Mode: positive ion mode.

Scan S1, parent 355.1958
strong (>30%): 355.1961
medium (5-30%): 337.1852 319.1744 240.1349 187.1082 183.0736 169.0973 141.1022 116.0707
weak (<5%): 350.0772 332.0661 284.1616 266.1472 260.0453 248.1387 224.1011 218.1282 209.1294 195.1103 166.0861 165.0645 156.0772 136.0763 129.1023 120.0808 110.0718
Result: Neutral losses: H2O to 337.1852, 2 H2O to 319.1744. By mass alone: 169.0973 C8H13N2O2+, 156.0772 C6H10N3O2+, 141.1022 C7H13N2O+, 136.0763 C8H10NO+, 120.0808 C8H10N+, 116.0707 C5H10NO2+. Candidate ion formulas, none certain: C14H28N4NaO5+, score 0.18. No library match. RT = 36 s

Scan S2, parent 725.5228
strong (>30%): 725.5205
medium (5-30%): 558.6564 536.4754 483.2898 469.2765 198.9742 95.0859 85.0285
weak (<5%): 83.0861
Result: Ion formula probably C38H76O10P+. What was isolated is the M+2 isotope of that ion. RT = 420 s

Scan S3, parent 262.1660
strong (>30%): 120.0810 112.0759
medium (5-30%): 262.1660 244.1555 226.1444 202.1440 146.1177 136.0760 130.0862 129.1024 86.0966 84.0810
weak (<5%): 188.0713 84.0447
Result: Likely formula C12H23NO5 ([M+H]+, ion C12H24NO5+). RT = 121 s.
Assigned peaks: 84.0447 C4H6NO+ | 84.0810 C5H10N+ | 86.0966 C5H12N+ | 112.0759 C6H10NO+ | 120.0810 C8H10N+ | 130.0862 C6H12NO2+ | 136.0760 C8H10NO+ | 146.1177 C7H16NO2+ | 202.1440 C10H20NO3+ | 226.1444 C12H20NO3+ | 244.1555 C12H22NO4+ | 262.1660 precursor

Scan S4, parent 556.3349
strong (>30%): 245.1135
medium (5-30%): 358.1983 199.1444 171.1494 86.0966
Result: Likely formula C26H45N5O8 ([M+H]+, ion C26H46N5O8+). Likely class: Polypeptides. RT = 136 s.
Assigned peaks: 86.0966 C5H12N+ | 171.1494 C9H19N2O+ | 199.1444 C10H19N2O2+ | 245.1135 C10H17N2O5+ | 358.1983 C16H28N3O6+

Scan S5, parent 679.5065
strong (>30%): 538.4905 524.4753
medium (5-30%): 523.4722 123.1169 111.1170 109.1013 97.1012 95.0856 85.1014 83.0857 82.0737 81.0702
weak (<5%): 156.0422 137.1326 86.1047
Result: By mass alone: 123.1169 C9H15+, 111.1170 C8H15+, 109.1013 C8H13+, 97.1012 C7H13+, 95.0856 C7H11+, 85.1014 C6H13+, 83.0857 C6H11+, 81.0702 C6H9+. Formula: undetermined. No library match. RT = 346 s

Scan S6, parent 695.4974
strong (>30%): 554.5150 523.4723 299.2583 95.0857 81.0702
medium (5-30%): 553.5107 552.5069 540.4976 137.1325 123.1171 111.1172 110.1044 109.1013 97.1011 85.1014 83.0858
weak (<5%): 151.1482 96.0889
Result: By mass alone: 137.1325 C10H17+, 123.1171 C9H15+, 111.1172 C8H15+, 109.1013 C8H13+, 97.1011 C7H13+, 95.0857 C7H11+, 85.1014 C6H13+, 83.0858 C6H11+, 81.0702 C6H9+. Candidate ion formulas, none certain: C37H67N4O8+, score 0.13. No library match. RT = 338 s

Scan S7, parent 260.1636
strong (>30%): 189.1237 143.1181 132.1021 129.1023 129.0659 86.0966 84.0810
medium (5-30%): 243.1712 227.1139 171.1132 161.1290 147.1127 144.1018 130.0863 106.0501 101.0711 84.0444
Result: By mass alone: 132.1021 C6H14NO2+, 130.0863 C6H12NO2+, 86.0966 C5H12N+, 84.0810 C5H10N+, 84.0444 C4H6NO+. Candidate ion formulas, none certain: C16H22NO2+, score 0.08. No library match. RT = 76 s

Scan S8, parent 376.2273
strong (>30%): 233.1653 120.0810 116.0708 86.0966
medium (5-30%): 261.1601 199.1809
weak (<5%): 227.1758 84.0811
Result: By mass alone: 120.0810 C8H10N+, 116.0708 C5H10NO2+, 86.0966 C5H12N+. Candidate ion formulas, none certain: C17H34N3O4S+, score 0.31. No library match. RT = 142 s

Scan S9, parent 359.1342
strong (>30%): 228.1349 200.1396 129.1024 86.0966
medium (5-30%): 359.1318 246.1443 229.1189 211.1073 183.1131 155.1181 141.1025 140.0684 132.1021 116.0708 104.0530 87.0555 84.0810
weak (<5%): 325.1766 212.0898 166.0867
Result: By mass alone: 155.1181 C8H15N2O+, 141.1025 C7H13N2O+, 132.1021 C6H14NO2+, 129.1024 C6H13N2O+, 116.0708 C5H10NO2+, 87.0555 C3H7N2O+, 86.0966 C5H12N+, 84.0810 C5H10N+. Formula: undetermined. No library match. RT = 140 s

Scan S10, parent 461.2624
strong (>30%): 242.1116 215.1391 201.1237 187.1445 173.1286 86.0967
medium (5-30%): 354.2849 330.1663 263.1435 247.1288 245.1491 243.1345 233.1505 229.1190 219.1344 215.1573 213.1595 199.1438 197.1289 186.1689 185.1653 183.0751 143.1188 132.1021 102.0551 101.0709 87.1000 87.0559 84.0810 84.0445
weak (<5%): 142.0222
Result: Likely formula C20H36N4O8 ([M+H]+, ion C20H37N4O8+). RT = 148 s.
Assigned peaks: 84.0445 C4H6NO+ | 84.0810 C5H10N+ | 86.0967 C5H12N+ | 87.0559 C3H7N2O+ | 101.0709 C4H9N2O+ | 102.0551 C4H8NO2+ | 132.1021 C6H14NO2+ | 143.1188 C7H15N2O+ | 173.1286 C8H17N2O2+ | 185.1653 C10H21N2O+ | 187.1445 C9H19N2O2+ | 197.1289 C10H17N2O2+ | 199.1438 C10H19N2O2+ | 201.1237 C9H17N2O3+ | 213.1595 C11H21N2O2+ | 215.1391 C10H19N2O3+ | 219.1344 C9H19N2O4+ | 229.1190 C10H17N2O4+ | 233.1505 C10H21N2O4+ | 243.1345 C11H19N2O4+ | 245.1491 C11H21N2O4+ | 247.1288 C10H19N2O5+ | 330.1663 C14H24N3O6+

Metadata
Organism: Bacillus subtilis
Acquired on: Q Exactive
Study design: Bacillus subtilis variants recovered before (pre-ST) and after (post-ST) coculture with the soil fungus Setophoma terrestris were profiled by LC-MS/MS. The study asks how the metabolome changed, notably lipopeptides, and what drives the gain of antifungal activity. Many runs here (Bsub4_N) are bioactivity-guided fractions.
Project: Bacillus-Fungus interaction IV
